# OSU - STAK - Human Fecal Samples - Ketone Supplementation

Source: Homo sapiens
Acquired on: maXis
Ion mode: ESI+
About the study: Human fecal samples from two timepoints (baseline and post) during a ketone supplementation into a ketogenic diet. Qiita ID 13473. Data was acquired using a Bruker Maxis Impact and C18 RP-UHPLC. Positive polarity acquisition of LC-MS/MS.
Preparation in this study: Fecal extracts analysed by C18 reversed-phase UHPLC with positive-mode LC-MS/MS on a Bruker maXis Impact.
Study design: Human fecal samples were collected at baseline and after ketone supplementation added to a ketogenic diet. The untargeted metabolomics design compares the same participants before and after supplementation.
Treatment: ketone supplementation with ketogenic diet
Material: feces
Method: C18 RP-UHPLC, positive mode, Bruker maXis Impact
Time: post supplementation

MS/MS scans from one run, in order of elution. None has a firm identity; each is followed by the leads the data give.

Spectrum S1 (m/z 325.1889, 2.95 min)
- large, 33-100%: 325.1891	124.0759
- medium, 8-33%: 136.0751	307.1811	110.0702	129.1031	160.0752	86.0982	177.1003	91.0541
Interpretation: Ion formula probably C20H25N2O2+.
Assigned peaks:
- m/z 325.1891 C20H25N2O2+ precursor
- m/z 307.1811 C20H23N2O+ loss of H2O
- m/z 160.0752 C10H10NO+ loss of C10H15NO
- m/z 136.0751 C8H10NO+ loss of C12H15NO
- m/z 124.0759 C7H10NO+
- m/z 91.0541 C7H7+

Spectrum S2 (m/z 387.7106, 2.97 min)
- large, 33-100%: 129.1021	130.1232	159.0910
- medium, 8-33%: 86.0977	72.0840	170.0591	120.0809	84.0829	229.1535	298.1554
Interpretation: Small ions: 159.0910 C10H11N2+, 130.1232 C7H16NO+, 129.1021 C6H13N2O+, 120.0809 C8H10N+.

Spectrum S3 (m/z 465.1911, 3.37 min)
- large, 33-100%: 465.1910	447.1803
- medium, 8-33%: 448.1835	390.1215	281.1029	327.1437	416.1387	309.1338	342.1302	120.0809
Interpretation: Ion formula probably C20H29N6O5S+.
Assigned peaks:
- m/z 465.1910 C20H29N6O5S+ precursor
- m/z 447.1803 C20H27N6O4S+ loss of H2O
- m/z 416.1387 C19H22N5O4S+ loss of CH7NO
- m/z 390.1215 C17H20N5O4S+ loss of C3H9NO
- m/z 342.1302 C17H18N4O4+•
- m/z 120.0809 C8H10N+

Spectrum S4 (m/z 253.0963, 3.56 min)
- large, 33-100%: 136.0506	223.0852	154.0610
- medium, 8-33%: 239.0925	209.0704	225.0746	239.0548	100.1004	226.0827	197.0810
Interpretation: Precursor loses CH2O to 223.0852.

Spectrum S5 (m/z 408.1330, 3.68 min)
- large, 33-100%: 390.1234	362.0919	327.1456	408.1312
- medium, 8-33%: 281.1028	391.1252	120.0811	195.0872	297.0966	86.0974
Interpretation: Precursor loses H2O to 390.1234, C2H6O to 362.0919. Small ions: 120.0811 C8H10N+.

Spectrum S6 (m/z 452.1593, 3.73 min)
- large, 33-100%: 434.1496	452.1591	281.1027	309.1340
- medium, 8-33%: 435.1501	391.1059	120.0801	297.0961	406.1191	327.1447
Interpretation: Formula candidates: C22H27N3NaO4S+ (score 0.08, explains 85%). Precursor loses H2O to 434.1496, C2H6O to 406.1191. Small ions: 120.0801 C8H10N+.

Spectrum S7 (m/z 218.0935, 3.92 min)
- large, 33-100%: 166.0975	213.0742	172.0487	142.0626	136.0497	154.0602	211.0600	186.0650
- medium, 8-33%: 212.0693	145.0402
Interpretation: No confident match or formula.

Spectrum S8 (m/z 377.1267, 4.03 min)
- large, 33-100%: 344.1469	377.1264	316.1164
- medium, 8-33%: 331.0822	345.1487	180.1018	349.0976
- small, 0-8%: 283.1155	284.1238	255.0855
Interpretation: Formula candidates: C17H21N4O4S+ (score 0.20, explains 70%).

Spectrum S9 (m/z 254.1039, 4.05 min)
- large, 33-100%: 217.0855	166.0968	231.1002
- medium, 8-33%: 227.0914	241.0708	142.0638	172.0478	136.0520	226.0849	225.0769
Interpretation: Small ions: 166.0968 C8H12N3O+.

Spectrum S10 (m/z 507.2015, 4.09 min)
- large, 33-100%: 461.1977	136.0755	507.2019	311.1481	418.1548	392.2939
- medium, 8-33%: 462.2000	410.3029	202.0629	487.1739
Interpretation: C22H31N6O6S+; most likely C22H30N6O6S as [M+H]+. No structure assigned. A better scan would help confirm this.
Candidates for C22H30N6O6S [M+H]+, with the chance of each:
- CCCc1nn(C)c2c(=O)[nH]c(-c3cc(S(=O)(=O)NCCN(C)CC(=O)O)ccc3OCC)nc12 (in silico): 0.11
- not listed: 0.89
Assigned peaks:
- m/z 507.2019 C22H31N6O6S+ precursor
- m/z 461.1977 C21H29N6O4S+ loss of CH2O2
- m/z 136.0755 C8H10NO+

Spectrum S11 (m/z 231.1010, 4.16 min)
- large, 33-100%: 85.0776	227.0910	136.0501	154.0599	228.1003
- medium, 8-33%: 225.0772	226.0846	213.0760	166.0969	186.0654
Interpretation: No confident match or formula.

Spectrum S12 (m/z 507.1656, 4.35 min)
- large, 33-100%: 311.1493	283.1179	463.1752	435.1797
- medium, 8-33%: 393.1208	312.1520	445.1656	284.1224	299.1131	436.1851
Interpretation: C21H27N6O7S+; most likely C21H26N6O7S as [M+H]+. No structure assigned. Class: Carboxylic acids and derivatives.
Candidates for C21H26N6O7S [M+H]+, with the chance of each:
- CCCc1nn(C)c2c(=O)[nH]c(-c3cc(S(=O)(=O)NCCNC(=O)C(=O)O)ccc3OCC)nc12 (in silico): 0.15
- CCCc1nc(C)c2c(=O)[nH]c(-c3cc(S(=O)(=O)NCCNC(=O)C(=O)O)ccc3OCC)nn12: 0.04
- not listed: 0.81
Assigned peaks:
- m/z 463.1752 C20H27N6O5S+ loss of CO2
- m/z 445.1656 C20H25N6O4S+ loss of CH2O3
- m/z 435.1797 C19H27N6O4S+ loss of C2O3
- m/z 393.1208 C17H21N4O5S+ loss of C4H6N2O2

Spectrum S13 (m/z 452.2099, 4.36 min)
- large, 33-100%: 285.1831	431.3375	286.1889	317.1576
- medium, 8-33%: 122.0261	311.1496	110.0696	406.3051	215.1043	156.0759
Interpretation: Ion formula probably C23H34NO6S+. This spectrum alone may not be enough to confirm it.
Assigned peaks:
- m/z 317.1576 C19H25O2S+ loss of C4H9NO4
- m/z 285.1831 C19H25O2+ loss of C4H9NO4S
- m/z 122.0261 C3H8NO2S+

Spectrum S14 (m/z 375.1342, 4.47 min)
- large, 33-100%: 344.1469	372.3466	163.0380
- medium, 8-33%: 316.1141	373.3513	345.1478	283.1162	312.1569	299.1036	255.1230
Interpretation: Unassigned.

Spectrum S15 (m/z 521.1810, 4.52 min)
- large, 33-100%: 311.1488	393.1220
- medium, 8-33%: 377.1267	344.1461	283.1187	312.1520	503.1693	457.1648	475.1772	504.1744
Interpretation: Precursor loses H2O to 503.1693, CH2O2 to 475.1772, CH2O2 + H2O to 457.1648.
